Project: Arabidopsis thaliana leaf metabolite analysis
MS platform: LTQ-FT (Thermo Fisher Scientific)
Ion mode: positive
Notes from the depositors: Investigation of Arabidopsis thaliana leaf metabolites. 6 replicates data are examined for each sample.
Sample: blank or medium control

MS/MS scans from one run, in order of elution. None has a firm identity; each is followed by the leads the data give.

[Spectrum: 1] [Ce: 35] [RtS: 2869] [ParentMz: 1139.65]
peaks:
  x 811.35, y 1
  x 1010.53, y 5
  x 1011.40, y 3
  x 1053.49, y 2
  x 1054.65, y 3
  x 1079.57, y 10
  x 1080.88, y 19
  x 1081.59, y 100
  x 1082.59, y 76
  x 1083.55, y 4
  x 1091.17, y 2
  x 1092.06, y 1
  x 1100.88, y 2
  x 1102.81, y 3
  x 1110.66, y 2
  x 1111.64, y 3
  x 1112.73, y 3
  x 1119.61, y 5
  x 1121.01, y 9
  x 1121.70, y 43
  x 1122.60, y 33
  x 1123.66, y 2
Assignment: [M+K]+ of C60H92N8O11; a weak lead is Aureobasidin A, CCC(C)C1NC(=O)C2CCCN2C(=O)C(Cc2ccccc2)N(C)C(=O)C(Cc2ccccc2)NC(=O)C(C(C)C)N(C)C(=O)C(C(C)CC)OC(=O)C(C(C)(C)O)N(C)C(=O)C(CC(C)C)NC(=O)C(C(C)C)N(C)C1=O or something close to it. Another ion of the same compound would help confirm this.

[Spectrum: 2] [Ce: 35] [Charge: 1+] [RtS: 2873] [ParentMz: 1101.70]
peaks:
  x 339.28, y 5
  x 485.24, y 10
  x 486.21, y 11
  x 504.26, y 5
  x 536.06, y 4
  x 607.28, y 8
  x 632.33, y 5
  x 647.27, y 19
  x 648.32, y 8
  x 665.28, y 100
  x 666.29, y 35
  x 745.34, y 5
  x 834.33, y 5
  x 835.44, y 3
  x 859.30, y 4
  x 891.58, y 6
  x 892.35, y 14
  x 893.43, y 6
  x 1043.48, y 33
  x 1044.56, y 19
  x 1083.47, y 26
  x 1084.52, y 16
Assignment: [M+H]+ of C60H92N8O11; a weak lead is Aureobasidin A, CCC(C)C1NC(=O)C2CCCN2C(=O)C(Cc2ccccc2)N(C)C(=O)C(Cc2ccccc2)NC(=O)C(C(C)C)N(C)C(=O)C(C(C)CC)OC(=O)C(C(C)(C)O)N(C)C(=O)C(CC(C)C)NC(=O)C(C(C)C)N(C)C1=O or something close to it. This scan alone may not settle the call.
Possible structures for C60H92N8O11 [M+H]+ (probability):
- 0.53 Aureobasidin A, CCC(C)C1NC(=O)C2CCCN2C(=O)C(Cc2ccccc2)N(C)C(=O)C(Cc2ccccc2)NC(=O)C(C(C)C)N(C)C(=O)C(C(C)CC)OC(=O)C(C(C)(C)O)N(C)C(=O)C(CC(C)C)NC(=O)C(C(C)C)N(C)C1=O
- 0.07 CCC(C)C1OC(=O)C(C(C)(C)O)N(C)C(=O)C(CC(C)C)NC(=O)C(C(C)C)N(C)C(=O)C(CC(C)C)NC(=O)C2CCCN2C(=O)C(Cc2ccccc2)N(C)C(=O)C(Cc2ccccc2)NC(=O)C(C(C)C)N(C)C1=O
- 0.40 something else

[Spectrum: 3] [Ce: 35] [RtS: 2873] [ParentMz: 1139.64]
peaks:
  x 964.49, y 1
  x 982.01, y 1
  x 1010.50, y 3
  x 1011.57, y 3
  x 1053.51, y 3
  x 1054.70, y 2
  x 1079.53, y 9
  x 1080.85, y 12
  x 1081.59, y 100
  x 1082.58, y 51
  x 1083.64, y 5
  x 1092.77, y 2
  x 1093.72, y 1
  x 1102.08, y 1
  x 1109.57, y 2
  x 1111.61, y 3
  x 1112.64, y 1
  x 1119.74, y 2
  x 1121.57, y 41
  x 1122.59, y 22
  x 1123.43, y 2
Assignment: Likely Aureobasidin A, CCC(C)C1NC(=O)C2CCCN2C(=O)C(Cc2ccccc2)N(C)C(=O)C(Cc2ccccc2)NC(=O)C(C(C)C)N(C)C(=O)C(C(C)CC)OC(=O)C(C(C)(C)O)N(C)C(=O)C(CC(C)C)NC(=O)C(C(C)C)N(C)C1=O or a close isomer (C60H92N8O11, [M+K]+). Another ion of the same compound would help confirm this.

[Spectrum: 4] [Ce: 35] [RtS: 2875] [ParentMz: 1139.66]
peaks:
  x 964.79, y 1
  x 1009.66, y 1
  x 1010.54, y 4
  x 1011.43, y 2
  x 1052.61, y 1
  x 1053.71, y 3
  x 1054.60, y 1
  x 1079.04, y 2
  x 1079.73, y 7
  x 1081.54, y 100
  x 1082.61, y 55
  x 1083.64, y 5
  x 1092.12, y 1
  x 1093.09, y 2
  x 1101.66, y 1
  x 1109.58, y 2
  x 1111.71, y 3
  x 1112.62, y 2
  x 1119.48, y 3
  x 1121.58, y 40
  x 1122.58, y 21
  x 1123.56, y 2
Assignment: Best ion formula, uncertain: C60H92KN8O11+. Another ion of the same compound would help confirm this.

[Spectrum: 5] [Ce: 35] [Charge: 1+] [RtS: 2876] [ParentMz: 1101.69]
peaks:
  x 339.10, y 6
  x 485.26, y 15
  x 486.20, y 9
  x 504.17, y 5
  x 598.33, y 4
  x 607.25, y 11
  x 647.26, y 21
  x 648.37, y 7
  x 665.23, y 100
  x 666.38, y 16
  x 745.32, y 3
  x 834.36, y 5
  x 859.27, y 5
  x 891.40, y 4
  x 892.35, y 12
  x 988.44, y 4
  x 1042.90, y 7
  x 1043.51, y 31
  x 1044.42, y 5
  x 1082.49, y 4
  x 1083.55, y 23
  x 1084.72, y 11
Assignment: [M+H]+ of C60H92N8O11; a weak lead is Aureobasidin A, CCC(C)C1NC(=O)C2CCCN2C(=O)C(Cc2ccccc2)N(C)C(=O)C(Cc2ccccc2)NC(=O)C(C(C)C)N(C)C(=O)C(C(C)CC)OC(=O)C(C(C)(C)O)N(C)C(=O)C(CC(C)C)NC(=O)C(C(C)C)N(C)C1=O or something close to it. This scan alone may not settle the call.
Possible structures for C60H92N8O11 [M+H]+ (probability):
- 0.53 Aureobasidin A, CCC(C)C1NC(=O)C2CCCN2C(=O)C(Cc2ccccc2)N(C)C(=O)C(Cc2ccccc2)NC(=O)C(C(C)C)N(C)C(=O)C(C(C)CC)OC(=O)C(C(C)(C)O)N(C)C(=O)C(CC(C)C)NC(=O)C(C(C)C)N(C)C1=O
- 0.07 CCC(C)C1OC(=O)C(C(C)(C)O)N(C)C(=O)C(CC(C)C)NC(=O)C(C(C)C)N(C)C(=O)C(CC(C)C)NC(=O)C2CCCN2C(=O)C(Cc2ccccc2)N(C)C(=O)C(Cc2ccccc2)NC(=O)C(C(C)C)N(C)C1=O
- 0.40 something else

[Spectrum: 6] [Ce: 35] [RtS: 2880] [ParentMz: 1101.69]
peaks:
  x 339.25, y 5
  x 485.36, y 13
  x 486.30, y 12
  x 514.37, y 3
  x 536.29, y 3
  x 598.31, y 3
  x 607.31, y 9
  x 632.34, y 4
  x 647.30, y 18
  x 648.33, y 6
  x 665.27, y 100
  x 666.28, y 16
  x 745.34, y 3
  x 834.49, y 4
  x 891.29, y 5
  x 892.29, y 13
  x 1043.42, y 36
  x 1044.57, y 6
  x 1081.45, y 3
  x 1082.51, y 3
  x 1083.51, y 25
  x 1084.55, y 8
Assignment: [M+H]+ of C60H92N8O11; a weak lead is Aureobasidin A, CCC(C)C1NC(=O)C2CCCN2C(=O)C(Cc2ccccc2)N(C)C(=O)C(Cc2ccccc2)NC(=O)C(C(C)C)N(C)C(=O)C(C(C)CC)OC(=O)C(C(C)(C)O)N(C)C(=O)C(CC(C)C)NC(=O)C(C(C)C)N(C)C1=O or something close to it. This scan alone may not settle the call.
Possible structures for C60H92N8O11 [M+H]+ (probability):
- 0.52 Aureobasidin A, CCC(C)C1NC(=O)C2CCCN2C(=O)C(Cc2ccccc2)N(C)C(=O)C(Cc2ccccc2)NC(=O)C(C(C)C)N(C)C(=O)C(C(C)CC)OC(=O)C(C(C)(C)O)N(C)C(=O)C(CC(C)C)NC(=O)C(C(C)C)N(C)C1=O
- 0.03 CCC(C)C1OC(=O)C(C(C)(C)O)N(C)C(=O)C(CC(C)C)NC(=O)C(C(C)C)N(C)C(=O)C(CC(C)C)NC(=O)C2CCCN2C(=O)C(Cc2ccccc2)N(C)C(=O)C(Cc2ccccc2)NC(=O)C(C(C)C)N(C)C1=O
- 0.45 something else

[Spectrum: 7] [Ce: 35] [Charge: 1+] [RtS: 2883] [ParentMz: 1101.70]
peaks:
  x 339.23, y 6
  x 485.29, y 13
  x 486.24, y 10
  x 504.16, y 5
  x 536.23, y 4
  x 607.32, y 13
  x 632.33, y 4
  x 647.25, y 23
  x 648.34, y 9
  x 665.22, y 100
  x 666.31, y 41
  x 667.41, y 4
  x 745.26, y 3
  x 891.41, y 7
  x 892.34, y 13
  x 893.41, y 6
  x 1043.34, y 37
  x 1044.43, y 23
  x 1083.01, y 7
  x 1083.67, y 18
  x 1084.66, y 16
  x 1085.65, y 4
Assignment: [M+H]+ of C60H92N8O11; a weak lead is Aureobasidin A, CCC(C)C1NC(=O)C2CCCN2C(=O)C(Cc2ccccc2)N(C)C(=O)C(Cc2ccccc2)NC(=O)C(C(C)C)N(C)C(=O)C(C(C)CC)OC(=O)C(C(C)(C)O)N(C)C(=O)C(CC(C)C)NC(=O)C(C(C)C)N(C)C1=O or something close to it. This scan alone may not settle the call.
Possible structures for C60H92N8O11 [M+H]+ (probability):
- 0.53 Aureobasidin A, CCC(C)C1NC(=O)C2CCCN2C(=O)C(Cc2ccccc2)N(C)C(=O)C(Cc2ccccc2)NC(=O)C(C(C)C)N(C)C(=O)C(C(C)CC)OC(=O)C(C(C)(C)O)N(C)C(=O)C(CC(C)C)NC(=O)C(C(C)C)N(C)C1=O
- 0.07 CCC(C)C1OC(=O)C(C(C)(C)O)N(C)C(=O)C(CC(C)C)NC(=O)C(C(C)C)N(C)C(=O)C(CC(C)C)NC(=O)C2CCCN2C(=O)C(Cc2ccccc2)N(C)C(=O)C(Cc2ccccc2)NC(=O)C(C(C)C)N(C)C1=O
- 0.40 something else

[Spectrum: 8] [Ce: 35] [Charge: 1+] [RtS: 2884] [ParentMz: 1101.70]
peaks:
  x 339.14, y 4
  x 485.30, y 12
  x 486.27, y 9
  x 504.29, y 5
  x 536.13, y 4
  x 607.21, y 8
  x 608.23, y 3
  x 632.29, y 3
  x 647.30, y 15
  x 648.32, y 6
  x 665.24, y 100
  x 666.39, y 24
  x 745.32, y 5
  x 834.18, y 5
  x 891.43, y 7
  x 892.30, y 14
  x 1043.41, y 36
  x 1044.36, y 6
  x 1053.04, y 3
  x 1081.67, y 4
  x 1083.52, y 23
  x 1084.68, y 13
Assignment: [M+H]+ of C60H92N8O11; a weak lead is Aureobasidin A, CCC(C)C1NC(=O)C2CCCN2C(=O)C(Cc2ccccc2)N(C)C(=O)C(Cc2ccccc2)NC(=O)C(C(C)C)N(C)C(=O)C(C(C)CC)OC(=O)C(C(C)(C)O)N(C)C(=O)C(CC(C)C)NC(=O)C(C(C)C)N(C)C1=O or something close to it. This scan alone may not settle the call.
Possible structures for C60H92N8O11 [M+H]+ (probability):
- 0.53 Aureobasidin A, CCC(C)C1NC(=O)C2CCCN2C(=O)C(Cc2ccccc2)N(C)C(=O)C(Cc2ccccc2)NC(=O)C(C(C)C)N(C)C(=O)C(C(C)CC)OC(=O)C(C(C)(C)O)N(C)C(=O)C(CC(C)C)NC(=O)C(C(C)C)N(C)C1=O
- 0.07 CCC(C)C1OC(=O)C(C(C)(C)O)N(C)C(=O)C(CC(C)C)NC(=O)C(C(C)C)N(C)C(=O)C(CC(C)C)NC(=O)C2CCCN2C(=O)C(Cc2ccccc2)N(C)C(=O)C(Cc2ccccc2)NC(=O)C(C(C)C)N(C)C1=O
- 0.40 something else

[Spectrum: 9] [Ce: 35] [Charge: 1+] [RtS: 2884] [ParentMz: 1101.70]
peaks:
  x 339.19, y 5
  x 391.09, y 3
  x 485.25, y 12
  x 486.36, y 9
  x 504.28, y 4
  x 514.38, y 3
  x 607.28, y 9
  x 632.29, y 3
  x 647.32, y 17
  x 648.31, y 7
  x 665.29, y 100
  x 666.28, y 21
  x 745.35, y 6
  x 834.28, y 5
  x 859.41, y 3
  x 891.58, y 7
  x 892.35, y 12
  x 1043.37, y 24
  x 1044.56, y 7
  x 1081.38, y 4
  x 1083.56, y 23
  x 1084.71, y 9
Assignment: [M+H]+ of C60H92N8O11; a weak lead is Aureobasidin A, CCC(C)C1NC(=O)C2CCCN2C(=O)C(Cc2ccccc2)N(C)C(=O)C(Cc2ccccc2)NC(=O)C(C(C)C)N(C)C(=O)C(C(C)CC)OC(=O)C(C(C)(C)O)N(C)C(=O)C(CC(C)C)NC(=O)C(C(C)C)N(C)C1=O or something close to it.
Possible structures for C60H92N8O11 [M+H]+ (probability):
- 0.57 Aureobasidin A, CCC(C)C1NC(=O)C2CCCN2C(=O)C(Cc2ccccc2)N(C)C(=O)C(Cc2ccccc2)NC(=O)C(C(C)C)N(C)C(=O)C(C(C)CC)OC(=O)C(C(C)(C)O)N(C)C(=O)C(CC(C)C)NC(=O)C(C(C)C)N(C)C1=O
- 0.43 something else

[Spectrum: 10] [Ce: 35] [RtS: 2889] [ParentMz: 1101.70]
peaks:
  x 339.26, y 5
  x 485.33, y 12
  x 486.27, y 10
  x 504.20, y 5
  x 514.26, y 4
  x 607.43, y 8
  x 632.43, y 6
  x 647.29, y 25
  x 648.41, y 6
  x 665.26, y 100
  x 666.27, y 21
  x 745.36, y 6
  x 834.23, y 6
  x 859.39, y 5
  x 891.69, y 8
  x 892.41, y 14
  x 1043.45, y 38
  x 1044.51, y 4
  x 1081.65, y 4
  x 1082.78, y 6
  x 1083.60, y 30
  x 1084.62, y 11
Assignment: [M+H]+ of C60H92N8O11; a weak lead is Aureobasidin A, CCC(C)C1NC(=O)C2CCCN2C(=O)C(Cc2ccccc2)N(C)C(=O)C(Cc2ccccc2)NC(=O)C(C(C)C)N(C)C(=O)C(C(C)CC)OC(=O)C(C(C)(C)O)N(C)C(=O)C(CC(C)C)NC(=O)C(C(C)C)N(C)C1=O or something close to it.

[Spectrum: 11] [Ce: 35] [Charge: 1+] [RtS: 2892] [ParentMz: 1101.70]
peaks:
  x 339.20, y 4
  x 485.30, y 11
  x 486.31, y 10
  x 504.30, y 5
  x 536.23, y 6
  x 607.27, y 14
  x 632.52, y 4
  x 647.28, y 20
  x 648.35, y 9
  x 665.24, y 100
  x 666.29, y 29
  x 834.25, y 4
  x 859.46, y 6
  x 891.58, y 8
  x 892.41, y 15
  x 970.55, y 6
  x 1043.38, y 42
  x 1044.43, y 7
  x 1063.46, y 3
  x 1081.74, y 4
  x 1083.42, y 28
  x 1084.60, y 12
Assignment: [M+H]+ of C60H92N8O11; a weak lead is Aureobasidin A, CCC(C)C1NC(=O)C2CCCN2C(=O)C(Cc2ccccc2)N(C)C(=O)C(Cc2ccccc2)NC(=O)C(C(C)C)N(C)C(=O)C(C(C)CC)OC(=O)C(C(C)(C)O)N(C)C(=O)C(CC(C)C)NC(=O)C(C(C)C)N(C)C1=O or something close to it.
Possible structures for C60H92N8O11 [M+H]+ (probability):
- 0.56 Aureobasidin A, CCC(C)C1NC(=O)C2CCCN2C(=O)C(Cc2ccccc2)N(C)C(=O)C(Cc2ccccc2)NC(=O)C(C(C)C)N(C)C(=O)C(C(C)CC)OC(=O)C(C(C)(C)O)N(C)C(=O)C(CC(C)C)NC(=O)C(C(C)C)N(C)C1=O
- 0.44 something else

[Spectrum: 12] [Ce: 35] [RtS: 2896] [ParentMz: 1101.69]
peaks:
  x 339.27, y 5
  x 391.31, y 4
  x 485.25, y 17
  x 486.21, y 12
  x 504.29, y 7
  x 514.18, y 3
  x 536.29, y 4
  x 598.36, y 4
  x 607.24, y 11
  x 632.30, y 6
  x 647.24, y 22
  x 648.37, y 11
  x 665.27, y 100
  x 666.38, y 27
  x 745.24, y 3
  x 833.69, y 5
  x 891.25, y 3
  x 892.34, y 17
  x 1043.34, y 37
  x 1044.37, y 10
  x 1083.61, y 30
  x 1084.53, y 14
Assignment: [M+H]+ of C60H92N8O11; a weak lead is Aureobasidin A, CCC(C)C1NC(=O)C2CCCN2C(=O)C(Cc2ccccc2)N(C)C(=O)C(Cc2ccccc2)NC(=O)C(C(C)C)N(C)C(=O)C(C(C)CC)OC(=O)C(C(C)(C)O)N(C)C(=O)C(CC(C)C)NC(=O)C(C(C)C)N(C)C1=O or something close to it.

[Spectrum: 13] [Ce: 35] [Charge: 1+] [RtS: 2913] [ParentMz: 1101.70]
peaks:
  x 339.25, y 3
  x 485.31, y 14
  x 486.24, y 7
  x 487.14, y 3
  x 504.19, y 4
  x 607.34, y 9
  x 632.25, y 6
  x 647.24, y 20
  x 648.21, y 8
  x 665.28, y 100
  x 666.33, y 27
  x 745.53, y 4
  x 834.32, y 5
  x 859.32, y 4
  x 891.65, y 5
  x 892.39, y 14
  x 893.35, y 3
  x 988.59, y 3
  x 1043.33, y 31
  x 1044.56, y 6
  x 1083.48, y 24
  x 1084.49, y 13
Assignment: [M+H]+ of C60H92N8O11; a weak lead is Aureobasidin A, CCC(C)C1NC(=O)C2CCCN2C(=O)C(Cc2ccccc2)N(C)C(=O)C(Cc2ccccc2)NC(=O)C(C(C)C)N(C)C(=O)C(C(C)CC)OC(=O)C(C(C)(C)O)N(C)C(=O)C(CC(C)C)NC(=O)C(C(C)C)N(C)C1=O or something close to it.

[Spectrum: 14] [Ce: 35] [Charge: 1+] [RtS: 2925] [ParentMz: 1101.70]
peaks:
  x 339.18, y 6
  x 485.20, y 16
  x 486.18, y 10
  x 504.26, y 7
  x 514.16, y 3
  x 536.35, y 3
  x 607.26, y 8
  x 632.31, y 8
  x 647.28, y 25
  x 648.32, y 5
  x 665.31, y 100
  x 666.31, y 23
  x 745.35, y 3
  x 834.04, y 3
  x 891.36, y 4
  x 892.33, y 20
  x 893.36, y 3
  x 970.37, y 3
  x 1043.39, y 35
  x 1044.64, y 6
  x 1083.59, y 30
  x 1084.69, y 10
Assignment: Best ion formula, uncertain: C60H93N8O11+.
Possible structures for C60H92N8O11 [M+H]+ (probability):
- 0.22 Aureobasidin A, CCC(C)C1NC(=O)C2CCCN2C(=O)C(Cc2ccccc2)N(C)C(=O)C(Cc2ccccc2)NC(=O)C(C(C)C)N(C)C(=O)C(C(C)CC)OC(=O)C(C(C)(C)O)N(C)C(=O)C(CC(C)C)NC(=O)C(C(C)C)N(C)C1=O
- 0.78 something else

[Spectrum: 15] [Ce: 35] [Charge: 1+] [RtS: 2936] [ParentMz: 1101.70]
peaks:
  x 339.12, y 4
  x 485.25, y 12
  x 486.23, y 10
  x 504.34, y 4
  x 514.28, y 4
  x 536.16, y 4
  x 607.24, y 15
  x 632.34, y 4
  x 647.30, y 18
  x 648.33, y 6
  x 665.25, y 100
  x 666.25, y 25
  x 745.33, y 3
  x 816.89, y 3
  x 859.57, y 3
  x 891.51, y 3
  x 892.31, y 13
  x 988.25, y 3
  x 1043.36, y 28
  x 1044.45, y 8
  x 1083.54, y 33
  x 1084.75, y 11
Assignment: [M+H]+ of C60H92N8O11; a weak lead is Aureobasidin A, CCC(C)C1NC(=O)C2CCCN2C(=O)C(Cc2ccccc2)N(C)C(=O)C(Cc2ccccc2)NC(=O)C(C(C)C)N(C)C(=O)C(C(C)CC)OC(=O)C(C(C)(C)O)N(C)C(=O)C(CC(C)C)NC(=O)C(C(C)C)N(C)C1=O or something close to it.

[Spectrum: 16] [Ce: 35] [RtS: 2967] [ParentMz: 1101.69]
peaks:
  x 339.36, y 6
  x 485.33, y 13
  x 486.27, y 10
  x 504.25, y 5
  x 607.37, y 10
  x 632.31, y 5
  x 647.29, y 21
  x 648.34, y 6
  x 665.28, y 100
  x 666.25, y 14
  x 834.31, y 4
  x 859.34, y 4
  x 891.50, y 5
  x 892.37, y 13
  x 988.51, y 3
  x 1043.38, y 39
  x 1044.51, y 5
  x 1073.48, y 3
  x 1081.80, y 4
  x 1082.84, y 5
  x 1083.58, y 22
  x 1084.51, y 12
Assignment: [M+H]+ of C60H92N8O11; a weak lead is Aureobasidin A, CCC(C)C1NC(=O)C2CCCN2C(=O)C(Cc2ccccc2)N(C)C(=O)C(Cc2ccccc2)NC(=O)C(C(C)C)N(C)C(=O)C(C(C)CC)OC(=O)C(C(C)(C)O)N(C)C(=O)C(CC(C)C)NC(=O)C(C(C)C)N(C)C1=O or something close to it. This scan alone may not settle the call.
Possible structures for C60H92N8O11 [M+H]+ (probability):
- 0.52 Aureobasidin A, CCC(C)C1NC(=O)C2CCCN2C(=O)C(Cc2ccccc2)N(C)C(=O)C(Cc2ccccc2)NC(=O)C(C(C)C)N(C)C(=O)C(C(C)CC)OC(=O)C(C(C)(C)O)N(C)C(=O)C(CC(C)C)NC(=O)C(C(C)C)N(C)C1=O
- 0.07 CCC(C)C1OC(=O)C(C(C)(C)O)N(C)C(=O)C(CC(C)C)NC(=O)C(C(C)C)N(C)C(=O)C(CC(C)C)NC(=O)C2CCCN2C(=O)C(Cc2ccccc2)N(C)C(=O)C(Cc2ccccc2)NC(=O)C(C(C)C)N(C)C1=O
- 0.03 CCC(C)C1NC(=O)C2CCCN2C(=O)C(Cc2ccccc2)N(C)C(=O)C(Cc2ccccc2)NC(=O)C(C(C)C)N(C)C(=O)C(C(C)CC)OC(=O)C(C(C)CO)N(C)C(=O)C(CC(C)C)NC(=O)C(C(C)C)N(C)C1=O
- 0.03 CCC(C)C1NC(=O)C2CCCN2C(=O)C(Cc2ccccc2)N(C)C(=O)C(Cc2ccccc2)NC(=O)C(C(C)C)N(C)C(=O)C(C(C)CC)OC(=O)C(C(O)CC)N(C)C(=O)C(CC(C)C)NC(=O)C(C(C)C)N(C)C1=O
- 0.35 something else

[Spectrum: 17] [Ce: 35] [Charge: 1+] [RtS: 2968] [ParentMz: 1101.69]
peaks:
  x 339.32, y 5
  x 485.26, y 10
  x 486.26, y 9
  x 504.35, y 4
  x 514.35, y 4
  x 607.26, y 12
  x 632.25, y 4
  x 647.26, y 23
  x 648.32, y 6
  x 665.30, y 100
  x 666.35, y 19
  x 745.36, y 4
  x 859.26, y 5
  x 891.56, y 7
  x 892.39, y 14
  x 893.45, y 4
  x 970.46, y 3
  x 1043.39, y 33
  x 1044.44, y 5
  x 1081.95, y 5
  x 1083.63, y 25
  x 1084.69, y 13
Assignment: [M+H]+ of C60H92N8O11; a weak lead is Aureobasidin A, CCC(C)C1NC(=O)C2CCCN2C(=O)C(Cc2ccccc2)N(C)C(=O)C(Cc2ccccc2)NC(=O)C(C(C)C)N(C)C(=O)C(C(C)CC)OC(=O)C(C(C)(C)O)N(C)C(=O)C(CC(C)C)NC(=O)C(C(C)C)N(C)C1=O or something close to it. This scan alone may not settle the call.
Possible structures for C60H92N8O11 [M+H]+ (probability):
- 0.52 Aureobasidin A, CCC(C)C1NC(=O)C2CCCN2C(=O)C(Cc2ccccc2)N(C)C(=O)C(Cc2ccccc2)NC(=O)C(C(C)C)N(C)C(=O)C(C(C)CC)OC(=O)C(C(C)(C)O)N(C)C(=O)C(CC(C)C)NC(=O)C(C(C)C)N(C)C1=O
- 0.07 CCC(C)C1OC(=O)C(C(C)(C)O)N(C)C(=O)C(CC(C)C)NC(=O)C(C(C)C)N(C)C(=O)C(CC(C)C)NC(=O)C2CCCN2C(=O)C(Cc2ccccc2)N(C)C(=O)C(Cc2ccccc2)NC(=O)C(C(C)C)N(C)C1=O
- 0.03 CCC(C)C1NC(=O)C2CCCN2C(=O)C(Cc2ccccc2)N(C)C(=O)C(Cc2ccccc2)NC(=O)C(C(C)C)N(C)C(=O)C(C(C)CC)OC(=O)C(C(C)CO)N(C)C(=O)C(CC(C)C)NC(=O)C(C(C)C)N(C)C1=O
- 0.03 CCC(C)C1NC(=O)C2CCCN2C(=O)C(Cc2ccccc2)N(C)C(=O)C(Cc2ccccc2)NC(=O)C(C(C)C)N(C)C(=O)C(C(C)CC)OC(=O)C(C(O)CC)N(C)C(=O)C(CC(C)C)NC(=O)C(C(C)C)N(C)C1=O
- 0.35 something else

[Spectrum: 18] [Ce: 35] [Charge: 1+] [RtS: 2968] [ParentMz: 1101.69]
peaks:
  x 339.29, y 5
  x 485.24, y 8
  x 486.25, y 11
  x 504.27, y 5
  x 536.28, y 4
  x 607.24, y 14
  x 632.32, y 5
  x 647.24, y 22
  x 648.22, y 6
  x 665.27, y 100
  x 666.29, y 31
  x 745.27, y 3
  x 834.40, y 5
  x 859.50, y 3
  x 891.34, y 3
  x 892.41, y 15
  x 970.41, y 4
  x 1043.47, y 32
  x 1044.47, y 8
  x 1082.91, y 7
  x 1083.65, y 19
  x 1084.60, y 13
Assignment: [M+H]+ of C60H92N8O11; a weak lead is Aureobasidin A, CCC(C)C1NC(=O)C2CCCN2C(=O)C(Cc2ccccc2)N(C)C(=O)C(Cc2ccccc2)NC(=O)C(C(C)C)N(C)C(=O)C(C(C)CC)OC(=O)C(C(C)(C)O)N(C)C(=O)C(CC(C)C)NC(=O)C(C(C)C)N(C)C1=O or something close to it. This scan alone may not settle the call.
Possible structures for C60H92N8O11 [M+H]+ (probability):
- 0.52 Aureobasidin A, CCC(C)C1NC(=O)C2CCCN2C(=O)C(Cc2ccccc2)N(C)C(=O)C(Cc2ccccc2)NC(=O)C(C(C)C)N(C)C(=O)C(C(C)CC)OC(=O)C(C(C)(C)O)N(C)C(=O)C(CC(C)C)NC(=O)C(C(C)C)N(C)C1=O
- 0.07 CCC(C)C1OC(=O)C(C(C)(C)O)N(C)C(=O)C(CC(C)C)NC(=O)C(C(C)C)N(C)C(=O)C(CC(C)C)NC(=O)C2CCCN2C(=O)C(Cc2ccccc2)N(C)C(=O)C(Cc2ccccc2)NC(=O)C(C(C)C)N(C)C1=O
- 0.03 CCC(C)C1NC(=O)C2CCCN2C(=O)C(Cc2ccccc2)N(C)C(=O)C(Cc2ccccc2)NC(=O)C(C(C)C)N(C)C(=O)C(C(C)CC)OC(=O)C(C(C)CO)N(C)C(=O)C(CC(C)C)NC(=O)C(C(C)C)N(C)C1=O
- 0.03 CCC(C)C1NC(=O)C2CCCN2C(=O)C(Cc2ccccc2)N(C)C(=O)C(Cc2ccccc2)NC(=O)C(C(C)C)N(C)C(=O)C(C(C)CC)OC(=O)C(C(O)CC)N(C)C(=O)C(CC(C)C)NC(=O)C(C(C)C)N(C)C1=O
- 0.35 something else

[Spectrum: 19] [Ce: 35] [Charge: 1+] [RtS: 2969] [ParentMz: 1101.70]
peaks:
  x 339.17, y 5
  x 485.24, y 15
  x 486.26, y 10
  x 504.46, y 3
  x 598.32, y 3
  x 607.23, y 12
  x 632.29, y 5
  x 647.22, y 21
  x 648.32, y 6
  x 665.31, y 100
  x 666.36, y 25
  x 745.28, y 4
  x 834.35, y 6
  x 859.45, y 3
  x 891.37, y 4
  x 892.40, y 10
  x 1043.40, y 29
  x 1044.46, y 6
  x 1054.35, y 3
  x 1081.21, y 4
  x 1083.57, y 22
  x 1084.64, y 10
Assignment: [M+H]+ of C60H92N8O11; a weak lead is Aureobasidin A, CCC(C)C1NC(=O)C2CCCN2C(=O)C(Cc2ccccc2)N(C)C(=O)C(Cc2ccccc2)NC(=O)C(C(C)C)N(C)C(=O)C(C(C)CC)OC(=O)C(C(C)(C)O)N(C)C(=O)C(CC(C)C)NC(=O)C(C(C)C)N(C)C1=O or something close to it. This scan alone may not settle the call.
Possible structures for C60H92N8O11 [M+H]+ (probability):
- 0.52 Aureobasidin A, CCC(C)C1NC(=O)C2CCCN2C(=O)C(Cc2ccccc2)N(C)C(=O)C(Cc2ccccc2)NC(=O)C(C(C)C)N(C)C(=O)C(C(C)CC)OC(=O)C(C(C)(C)O)N(C)C(=O)C(CC(C)C)NC(=O)C(C(C)C)N(C)C1=O
- 0.07 CCC(C)C1OC(=O)C(C(C)(C)O)N(C)C(=O)C(CC(C)C)NC(=O)C(C(C)C)N(C)C(=O)C(CC(C)C)NC(=O)C2CCCN2C(=O)C(Cc2ccccc2)N(C)C(=O)C(Cc2ccccc2)NC(=O)C(C(C)C)N(C)C1=O
- 0.03 CCC(C)C1NC(=O)C2CCCN2C(=O)C(Cc2ccccc2)N(C)C(=O)C(Cc2ccccc2)NC(=O)C(C(C)C)N(C)C(=O)C(C(C)CC)OC(=O)C(C(C)CO)N(C)C(=O)C(CC(C)C)NC(=O)C(C(C)C)N(C)C1=O
- 0.03 CCC(C)C1NC(=O)C2CCCN2C(=O)C(Cc2ccccc2)N(C)C(=O)C(Cc2ccccc2)NC(=O)C(C(C)C)N(C)C(=O)C(C(C)CC)OC(=O)C(C(O)CC)N(C)C(=O)C(CC(C)C)NC(=O)C(C(C)C)N(C)C1=O
- 0.35 something else

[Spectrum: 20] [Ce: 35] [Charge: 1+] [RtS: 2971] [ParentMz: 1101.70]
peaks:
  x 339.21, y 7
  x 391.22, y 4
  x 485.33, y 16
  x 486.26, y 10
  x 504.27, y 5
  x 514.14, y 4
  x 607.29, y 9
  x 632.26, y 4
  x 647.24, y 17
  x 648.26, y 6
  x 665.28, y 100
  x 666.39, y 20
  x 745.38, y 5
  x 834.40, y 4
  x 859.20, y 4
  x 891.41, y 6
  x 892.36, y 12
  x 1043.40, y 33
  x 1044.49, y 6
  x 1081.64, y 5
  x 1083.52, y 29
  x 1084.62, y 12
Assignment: [M+H]+ of C60H92N8O11; a weak lead is Aureobasidin A, CCC(C)C1NC(=O)C2CCCN2C(=O)C(Cc2ccccc2)N(C)C(=O)C(Cc2ccccc2)NC(=O)C(C(C)C)N(C)C(=O)C(C(C)CC)OC(=O)C(C(C)(C)O)N(C)C(=O)C(CC(C)C)NC(=O)C(C(C)C)N(C)C1=O or something close to it. This scan alone may not settle the call.
Possible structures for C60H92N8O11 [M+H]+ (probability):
- 0.52 Aureobasidin A, CCC(C)C1NC(=O)C2CCCN2C(=O)C(Cc2ccccc2)N(C)C(=O)C(Cc2ccccc2)NC(=O)C(C(C)C)N(C)C(=O)C(C(C)CC)OC(=O)C(C(C)(C)O)N(C)C(=O)C(CC(C)C)NC(=O)C(C(C)C)N(C)C1=O
- 0.07 CCC(C)C1OC(=O)C(C(C)(C)O)N(C)C(=O)C(CC(C)C)NC(=O)C(C(C)C)N(C)C(=O)C(CC(C)C)NC(=O)C2CCCN2C(=O)C(Cc2ccccc2)N(C)C(=O)C(Cc2ccccc2)NC(=O)C(C(C)C)N(C)C1=O
- 0.03 CCC(C)C1NC(=O)C2CCCN2C(=O)C(Cc2ccccc2)N(C)C(=O)C(Cc2ccccc2)NC(=O)C(C(C)C)N(C)C(=O)C(C(C)CC)OC(=O)C(C(C)CO)N(C)C(=O)C(CC(C)C)NC(=O)C(C(C)C)N(C)C1=O
- 0.03 CCC(C)C1NC(=O)C2CCCN2C(=O)C(Cc2ccccc2)N(C)C(=O)C(Cc2ccccc2)NC(=O)C(C(C)C)N(C)C(=O)C(C(C)CC)OC(=O)C(C(O)CC)N(C)C(=O)C(CC(C)C)NC(=O)C(C(C)C)N(C)C1=O
- 0.35 something else

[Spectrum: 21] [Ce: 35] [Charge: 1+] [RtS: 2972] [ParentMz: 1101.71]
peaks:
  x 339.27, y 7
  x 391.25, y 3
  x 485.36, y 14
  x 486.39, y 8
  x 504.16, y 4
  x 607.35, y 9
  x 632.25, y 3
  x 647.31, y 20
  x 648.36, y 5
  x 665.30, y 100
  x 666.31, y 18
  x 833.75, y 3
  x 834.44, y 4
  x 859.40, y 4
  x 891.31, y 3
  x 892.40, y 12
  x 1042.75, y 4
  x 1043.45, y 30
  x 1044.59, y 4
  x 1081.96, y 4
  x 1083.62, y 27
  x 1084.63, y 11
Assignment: [M+H]+ of C60H92N8O11; a weak lead is Aureobasidin A, CCC(C)C1NC(=O)C2CCCN2C(=O)C(Cc2ccccc2)N(C)C(=O)C(Cc2ccccc2)NC(=O)C(C(C)C)N(C)C(=O)C(C(C)CC)OC(=O)C(C(C)(C)O)N(C)C(=O)C(CC(C)C)NC(=O)C(C(C)C)N(C)C1=O or something close to it. This scan alone may not settle the call.
Possible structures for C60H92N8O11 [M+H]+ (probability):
- 0.52 Aureobasidin A, CCC(C)C1NC(=O)C2CCCN2C(=O)C(Cc2ccccc2)N(C)C(=O)C(Cc2ccccc2)NC(=O)C(C(C)C)N(C)C(=O)C(C(C)CC)OC(=O)C(C(C)(C)O)N(C)C(=O)C(CC(C)C)NC(=O)C(C(C)C)N(C)C1=O
- 0.07 CCC(C)C1OC(=O)C(C(C)(C)O)N(C)C(=O)C(CC(C)C)NC(=O)C(C(C)C)N(C)C(=O)C(CC(C)C)NC(=O)C2CCCN2C(=O)C(Cc2ccccc2)N(C)C(=O)C(Cc2ccccc2)NC(=O)C(C(C)C)N(C)C1=O
- 0.03 CCC(C)C1NC(=O)C2CCCN2C(=O)C(Cc2ccccc2)N(C)C(=O)C(Cc2ccccc2)NC(=O)C(C(C)C)N(C)C(=O)C(C(C)CC)OC(=O)C(C(C)CO)N(C)C(=O)C(CC(C)C)NC(=O)C(C(C)C)N(C)C1=O
- 0.03 CCC(C)C1NC(=O)C2CCCN2C(=O)C(Cc2ccccc2)N(C)C(=O)C(Cc2ccccc2)NC(=O)C(C(C)C)N(C)C(=O)C(C(C)CC)OC(=O)C(C(O)CC)N(C)C(=O)C(CC(C)C)NC(=O)C(C(C)C)N(C)C1=O
- 0.35 something else

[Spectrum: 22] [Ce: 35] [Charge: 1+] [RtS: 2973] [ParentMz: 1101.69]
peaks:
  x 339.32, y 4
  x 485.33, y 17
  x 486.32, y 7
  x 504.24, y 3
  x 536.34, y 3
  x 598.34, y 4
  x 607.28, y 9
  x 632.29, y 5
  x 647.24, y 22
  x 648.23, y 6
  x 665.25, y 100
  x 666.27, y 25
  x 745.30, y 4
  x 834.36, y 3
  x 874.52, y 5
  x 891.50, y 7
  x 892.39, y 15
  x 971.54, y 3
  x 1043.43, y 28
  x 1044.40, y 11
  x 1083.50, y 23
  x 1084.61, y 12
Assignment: [M+H]+ of C60H92N8O11; a weak lead is Aureobasidin A, CCC(C)C1NC(=O)C2CCCN2C(=O)C(Cc2ccccc2)N(C)C(=O)C(Cc2ccccc2)NC(=O)C(C(C)C)N(C)C(=O)C(C(C)CC)OC(=O)C(C(C)(C)O)N(C)C(=O)C(CC(C)C)NC(=O)C(C(C)C)N(C)C1=O or something close to it. This scan alone may not settle the call.
Possible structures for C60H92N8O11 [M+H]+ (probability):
- 0.52 Aureobasidin A, CCC(C)C1NC(=O)C2CCCN2C(=O)C(Cc2ccccc2)N(C)C(=O)C(Cc2ccccc2)NC(=O)C(C(C)C)N(C)C(=O)C(C(C)CC)OC(=O)C(C(C)(C)O)N(C)C(=O)C(CC(C)C)NC(=O)C(C(C)C)N(C)C1=O
- 0.07 CCC(C)C1OC(=O)C(C(C)(C)O)N(C)C(=O)C(CC(C)C)NC(=O)C(C(C)C)N(C)C(=O)C(CC(C)C)NC(=O)C2CCCN2C(=O)C(Cc2ccccc2)N(C)C(=O)C(Cc2ccccc2)NC(=O)C(C(C)C)N(C)C1=O
- 0.03 CCC(C)C1NC(=O)C2CCCN2C(=O)C(Cc2ccccc2)N(C)C(=O)C(Cc2ccccc2)NC(=O)C(C(C)C)N(C)C(=O)C(C(C)CC)OC(=O)C(C(C)CO)N(C)C(=O)C(CC(C)C)NC(=O)C(C(C)C)N(C)C1=O
- 0.03 CCC(C)C1NC(=O)C2CCCN2C(=O)C(Cc2ccccc2)N(C)C(=O)C(Cc2ccccc2)NC(=O)C(C(C)C)N(C)C(=O)C(C(C)CC)OC(=O)C(C(O)CC)N(C)C(=O)C(CC(C)C)NC(=O)C(C(C)C)N(C)C1=O
- 0.35 something else
